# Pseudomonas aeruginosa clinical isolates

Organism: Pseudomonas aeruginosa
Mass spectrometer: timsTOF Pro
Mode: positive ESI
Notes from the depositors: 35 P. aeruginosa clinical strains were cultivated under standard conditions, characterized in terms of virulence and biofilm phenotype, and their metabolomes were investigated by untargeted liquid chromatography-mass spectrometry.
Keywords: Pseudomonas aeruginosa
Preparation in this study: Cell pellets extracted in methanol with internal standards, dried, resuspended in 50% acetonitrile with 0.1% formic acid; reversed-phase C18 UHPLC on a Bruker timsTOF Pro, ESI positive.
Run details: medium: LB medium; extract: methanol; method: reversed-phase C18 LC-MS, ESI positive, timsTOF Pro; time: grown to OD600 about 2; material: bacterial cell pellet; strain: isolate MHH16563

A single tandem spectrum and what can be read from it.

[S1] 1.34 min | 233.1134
peak_list = [(55.0534, 0.056, "C4H7+"), (56.0492, 0.159, "C3H6N+"), (70.0647, 1.000, "C4H8N+"), (71.0684, 0.064), (72.0804, 0.373, "C4H10N+"), (74.0594, 0.144, "C3H8NO+"), (75.0628, 0.056), (84.0449, 0.057, "C4H6NO+"), (84.0804, 0.252, "C5H10N+"), (99.0563, 0.114, "C4H7N2O+"), (101.0232, 0.125, "C4H5O3+"), (115.0872, 0.248, "C5H11N2O+"), (116.0711, 0.173, "C5H10NO2+"), (129.1025, 0.065, "C6H13N2O+"), (133.0613, 0.068, "C4H9N2O3+"), (147.1131, 0.057, "C6H15N2O2+ (loss of C3H2O3)"), (152.0718, 0.096, "C8H10NO2+ (loss of CH7NO3)"), (197.0921, 0.111, "C9H13N2O3+ (loss of 2 H2O)")]
Assignment: Likely N2-Succinyl-ornithine, NCCCC(NC(=O)CCC(=O)O)C(=O)O (C9H16N2O5, [M+H]+). Class: Carboxylic acids and derivatives.
Structure candidates for C9H16N2O5 [M+H]+, most likely first: N2-Succinyl-ornithine, NCCCC(NC(=O)CCC(=O)O)C(=O)O 71%; none of these 29%
